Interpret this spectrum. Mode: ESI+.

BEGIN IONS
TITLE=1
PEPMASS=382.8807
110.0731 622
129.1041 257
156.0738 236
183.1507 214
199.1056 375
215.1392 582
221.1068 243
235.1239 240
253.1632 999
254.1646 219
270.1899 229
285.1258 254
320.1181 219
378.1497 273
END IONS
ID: No formula scored well. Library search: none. It comes off at 170 s.

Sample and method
Organism listed for the study: Porites
Acquired on: maXis
Method: maXis QTOF
Dataset: Coral Interface Metabolomics
